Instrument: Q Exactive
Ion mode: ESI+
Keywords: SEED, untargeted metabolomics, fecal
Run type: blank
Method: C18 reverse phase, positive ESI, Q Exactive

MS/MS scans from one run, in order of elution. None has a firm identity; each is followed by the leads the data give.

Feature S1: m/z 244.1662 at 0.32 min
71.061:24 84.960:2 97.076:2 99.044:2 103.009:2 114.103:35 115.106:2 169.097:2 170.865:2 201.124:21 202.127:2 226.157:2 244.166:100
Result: Candidate ion formulas, none certain: C11H22N3O3+ 0.70. The first would be C11H21N3O3 as [M+H]+. Assuming C11H22N3O3+: fragment formulas: 201.124 C9H17N2O3+, 169.097 C8H13N2O2+, 114.103 C5H12N3+, 99.044 C5H7O2+, 97.076 C5H9N2+, 71.061 C3H7N2+.

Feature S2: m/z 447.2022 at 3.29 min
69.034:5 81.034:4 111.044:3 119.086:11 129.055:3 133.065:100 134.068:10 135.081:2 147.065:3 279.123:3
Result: Ion C24H31O8+, likely [M+H]+ of C24H30O8; structure open. Class: Benzene and substituted derivatives. (p = 0.89).
Peak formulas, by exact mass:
  69.034: C4H5O+
  119.086: C9H11+
  133.065: C9H9O+

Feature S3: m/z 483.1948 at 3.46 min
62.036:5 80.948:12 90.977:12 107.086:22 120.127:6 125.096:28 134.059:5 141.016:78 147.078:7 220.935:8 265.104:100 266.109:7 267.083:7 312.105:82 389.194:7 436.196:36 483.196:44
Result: Low-mass fragments fit 107.086 C8H11+. Candidate ion formulas, none certain: C20H32N2NaO10+ 0.22.

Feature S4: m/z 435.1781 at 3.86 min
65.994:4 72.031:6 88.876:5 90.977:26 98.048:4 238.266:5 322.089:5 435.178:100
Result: Tentative composition C24H28NaO6+. Another ion of the same compound would help confirm this.

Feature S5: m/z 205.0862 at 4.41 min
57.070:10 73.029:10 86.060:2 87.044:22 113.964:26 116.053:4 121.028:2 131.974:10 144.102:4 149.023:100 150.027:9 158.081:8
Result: Likely Monobutyl phthalate, CCCCOC(=O)c1ccccc1C(=O)O (C12H14O4, [M+H-H2O]+). (p = 0.71).
Peak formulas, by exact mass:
  57.070: C4H9+ (*CCCC)
  73.029: C3H5O2+ (loss of C9H8O)
  87.044: C4H7O2+ (loss of C8H6O)
  149.023: C8H5O3+ (*C(=O)c1ccccc1C(=O)O)
Structure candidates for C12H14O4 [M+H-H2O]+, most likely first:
  Monobutyl phthalate, CCCCOC(=O)c1ccccc1C(=O)O 71%
  other 29%

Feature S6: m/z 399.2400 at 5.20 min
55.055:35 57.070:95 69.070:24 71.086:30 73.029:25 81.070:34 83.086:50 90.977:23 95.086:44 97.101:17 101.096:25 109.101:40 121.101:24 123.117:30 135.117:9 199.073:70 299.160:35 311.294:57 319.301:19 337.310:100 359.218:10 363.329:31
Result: Low-mass fragments fit 135.117 C10H15+, 123.117 C9H15+, 121.101 C9H13+, 109.101 C8H13+, 97.101 C7H13+, 95.086 C7H11+, 83.086 C6H11+, 81.070 C6H9+, 73.029 C3H5O2+, 71.086 C5H11+, 69.070 C5H9+, 57.070 C4H9+, 55.055 C4H7+.

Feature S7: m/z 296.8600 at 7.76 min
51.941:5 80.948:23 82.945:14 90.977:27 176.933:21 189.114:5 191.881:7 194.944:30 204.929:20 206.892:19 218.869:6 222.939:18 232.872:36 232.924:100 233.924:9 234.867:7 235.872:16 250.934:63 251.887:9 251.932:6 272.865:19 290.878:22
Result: Likely inorganic or metal-containing ion. (p = 0.80)
